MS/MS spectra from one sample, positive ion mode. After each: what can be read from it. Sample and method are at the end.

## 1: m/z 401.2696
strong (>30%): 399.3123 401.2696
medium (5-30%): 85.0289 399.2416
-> Ion formula probably C23H38NaO4+. This ion alone may not settle the call. Eluted at 401 s.

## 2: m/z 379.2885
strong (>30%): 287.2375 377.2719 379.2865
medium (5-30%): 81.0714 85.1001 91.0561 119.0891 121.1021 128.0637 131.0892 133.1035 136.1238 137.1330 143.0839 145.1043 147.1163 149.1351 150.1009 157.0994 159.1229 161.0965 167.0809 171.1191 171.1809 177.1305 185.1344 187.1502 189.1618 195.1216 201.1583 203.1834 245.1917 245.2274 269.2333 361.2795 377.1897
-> Ion formula C23H39O4+; adduct and structure open. A better scan would help confirm this. Eluted at 401 s.

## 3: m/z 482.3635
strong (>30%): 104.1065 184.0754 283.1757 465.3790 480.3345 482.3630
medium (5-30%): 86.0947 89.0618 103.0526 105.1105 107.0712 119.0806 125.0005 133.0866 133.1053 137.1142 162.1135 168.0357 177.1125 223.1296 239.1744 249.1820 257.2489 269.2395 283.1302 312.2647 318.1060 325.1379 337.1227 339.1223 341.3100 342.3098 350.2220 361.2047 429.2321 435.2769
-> Ion formula C24H53NO6P+; adduct and structure open. A better scan would help confirm this. Eluted at 401 s.

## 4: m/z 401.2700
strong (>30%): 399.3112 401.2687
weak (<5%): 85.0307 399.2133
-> Ion formula C23H38NaO4+; adduct and structure open. This ion alone may not settle the call. Eluted at 402 s.

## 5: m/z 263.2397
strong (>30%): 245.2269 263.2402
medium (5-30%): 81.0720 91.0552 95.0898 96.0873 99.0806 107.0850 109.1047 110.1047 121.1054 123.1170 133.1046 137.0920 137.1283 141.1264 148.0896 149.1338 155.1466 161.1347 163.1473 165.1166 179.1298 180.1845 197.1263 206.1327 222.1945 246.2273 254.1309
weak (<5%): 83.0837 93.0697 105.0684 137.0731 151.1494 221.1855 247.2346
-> Ion formula C18H31O+; adduct and structure open. A better scan would help confirm this. Eluted at 403 s.

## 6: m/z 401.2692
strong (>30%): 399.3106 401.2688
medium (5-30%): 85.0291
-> Ion formula C23H38NaO4+; adduct and structure open. This ion alone may not settle the call. Some main peaks are unassigned, so the spectrum may be mixed. Eluted at 403 s.

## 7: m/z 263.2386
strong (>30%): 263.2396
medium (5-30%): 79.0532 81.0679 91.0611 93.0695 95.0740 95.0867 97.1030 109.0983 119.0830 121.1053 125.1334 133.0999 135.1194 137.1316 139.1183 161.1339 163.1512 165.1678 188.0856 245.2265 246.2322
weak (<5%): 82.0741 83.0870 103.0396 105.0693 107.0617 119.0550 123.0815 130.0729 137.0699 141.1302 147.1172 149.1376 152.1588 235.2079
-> Ion formula probably C18H31O+. Eluted at 405 s.

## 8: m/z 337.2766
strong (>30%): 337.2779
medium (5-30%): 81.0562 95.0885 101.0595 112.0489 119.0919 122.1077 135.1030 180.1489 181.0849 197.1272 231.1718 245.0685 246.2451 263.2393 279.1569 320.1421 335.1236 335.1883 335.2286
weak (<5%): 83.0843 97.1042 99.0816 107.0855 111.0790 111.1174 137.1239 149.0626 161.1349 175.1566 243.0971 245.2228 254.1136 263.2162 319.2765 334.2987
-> Ion formula C21H37O3+; adduct and structure open. A better scan would help confirm this. Eluted at 405 s.

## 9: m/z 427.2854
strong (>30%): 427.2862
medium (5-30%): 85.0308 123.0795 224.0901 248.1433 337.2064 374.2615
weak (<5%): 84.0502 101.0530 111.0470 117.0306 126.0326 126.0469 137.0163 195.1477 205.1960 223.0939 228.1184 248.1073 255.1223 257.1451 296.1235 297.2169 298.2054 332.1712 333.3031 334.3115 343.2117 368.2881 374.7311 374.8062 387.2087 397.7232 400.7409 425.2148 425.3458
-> Ion formula probably C25H40NaO4+. A better scan would help confirm this. Eluted at 405 s.

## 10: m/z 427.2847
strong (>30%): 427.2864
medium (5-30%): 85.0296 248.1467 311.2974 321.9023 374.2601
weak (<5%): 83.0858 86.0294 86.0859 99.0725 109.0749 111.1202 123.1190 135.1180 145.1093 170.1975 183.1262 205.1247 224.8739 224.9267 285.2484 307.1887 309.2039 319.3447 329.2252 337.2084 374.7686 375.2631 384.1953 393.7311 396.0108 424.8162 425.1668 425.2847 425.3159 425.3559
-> Ion formula probably C25H40NaO4+. A better scan would help confirm this. Eluted at 405 s.

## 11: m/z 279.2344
strong (>30%): 95.0867 [C7H11+] 279.2345 [C18H31O2+ (precursor)]
medium (5-30%): 81.0719 [C6H9+] 109.1023 [C8H13+] 110.1045 123.1178 [C9H15+] 137.1340 [C10H17+] 147.1183 [C11H15+] 169.1233 [C10H17O2+] 261.2251
weak (<5%): 83.0829 93.0681 97.1031 [C7H13+] 105.0711 [C8H9+] 121.1040 127.0757 [C7H11O2+] 131.0834 133.1041 141.0862 149.0235 149.1323 [C11H17+] 151.1473 [C11H19+] 161.1348 163.1492 [C12H19+] 167.1084 [C10H15O2+] 173.1326 174.1394 177.1238 178.1331 181.1224 [C11H17O2+] 193.1562 223.1740 228.9858 237.1892 243.2183 262.2382
-> Likely the lipid FA 18:3 (C18H30O2, [M+H]+). (p = 0.79). Eluted at 407 s.

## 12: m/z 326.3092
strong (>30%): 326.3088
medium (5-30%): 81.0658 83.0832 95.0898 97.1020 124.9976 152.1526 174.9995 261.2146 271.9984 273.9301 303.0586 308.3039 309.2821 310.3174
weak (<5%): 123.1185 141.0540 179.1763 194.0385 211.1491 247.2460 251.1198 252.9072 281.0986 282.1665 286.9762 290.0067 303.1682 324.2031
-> Ion formula probably C20H40NO2+. Eluted at 407 s.

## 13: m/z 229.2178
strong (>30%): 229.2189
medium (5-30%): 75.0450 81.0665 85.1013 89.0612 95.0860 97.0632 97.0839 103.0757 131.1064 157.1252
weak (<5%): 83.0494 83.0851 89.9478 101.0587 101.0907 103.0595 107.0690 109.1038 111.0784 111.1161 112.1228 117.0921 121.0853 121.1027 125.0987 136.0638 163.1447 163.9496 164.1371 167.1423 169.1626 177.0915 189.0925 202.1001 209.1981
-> Ion formula probably C14H29O2+. Eluted at 407 s.

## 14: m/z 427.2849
strong (>30%): 427.2851 [C25H40NaO4+ (precursor)]
weak (<5%): 85.0291 [C4H5O2+] 111.1153 367.2852 425.3460
-> Ion formula probably C25H40NaO4+. A better scan would help confirm this. (p = 0.70). Eluted at 409 s.

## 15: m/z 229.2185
strong (>30%): 229.2189 [C14H29O2+ (precursor)]
medium (5-30%): 85.1022 [C6H13+] 89.0607 103.0767 [C5H11O2+] 117.0929 [C6H13O2+] 131.1064 [C7H15O2+] 189.1148
weak (<5%): 75.0466 81.0726 83.0524 83.0851 [C6H11+] 83.1033 84.9624 86.1008 95.0865 [C7H11+] 97.0663 [C6H9O+] 97.1025 [C7H13+] 104.0766 107.0825 109.1050 110.1103 111.1185 [C8H15+] 121.0857 121.1036 135.1036 135.1229 145.1273 149.1208 160.1435 173.1597 188.0059 191.1819 201.1843 [C12H25O2+] 206.0020 209.1261 209.1845
-> Ion formula probably C14H29O2+. Class: Fatty Acyls. (p = 0.87). Eluted at 409 s.
Candidates for C14H28O2 [M+H]+, with the chance of each: Ethyl dodecanoate, CCCCCCCCCCCC(=O)OCC: 27%; Methyl tridecanoate, CCCCCCCCCCCCC(=O)OC: 5%; Myristic acid, CCCCCCCCCCCCCC(=O)O: 3%; none of these: 65%

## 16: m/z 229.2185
strong (>30%): 229.2186 [C14H29O2+ (precursor)]
medium (5-30%): 89.0612 103.0759 [C5H11O2+]
weak (<5%): 75.0464 83.0878 84.9910 85.1034 86.1098 87.0467 88.0770 95.0843 [C7H11+] 97.0664 [C6H9O+] 97.1016 [C7H13+] 101.0618 109.0673 111.1155 [C8H15+] 115.0626 117.0913 [C6H13O2+] 121.1015 [C9H13+] 123.1165 [C9H15+] 125.0982 125.1352 130.0661 131.1049 134.0121 135.1200 145.1231 [C8H17O2+] 150.1344 163.1304 164.9330 166.1264 167.1442 [C11H19O+] 180.0190 186.9596 187.1977 190.1161
-> Ion formula C14H29O2+; adduct and structure open. A better scan would help confirm this. (p = 0.98). Eluted at 410 s.
Candidates for C14H28O2 [M+H]+, with the chance of each: Ethyl dodecanoate, CCCCCCCCCCCC(=O)OCC: 30%; Myristic acid, CCCCCCCCCCCCCC(=O)O: 8%; Methyl tridecanoate, CCCCCCCCCCCCC(=O)OC: 8%; none of these: 54%

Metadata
Organism or sample type: Homo sapiens
Mass spectrometer: impact
Preparation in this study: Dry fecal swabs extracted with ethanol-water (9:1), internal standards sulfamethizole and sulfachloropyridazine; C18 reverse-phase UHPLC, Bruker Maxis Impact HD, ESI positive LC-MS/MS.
Material: feces
Time: day 2
Clinical group: healthy
Extract: ethanol-water (9:1)
Method: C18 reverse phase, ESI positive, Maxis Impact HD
Project: Malawi Legume Study
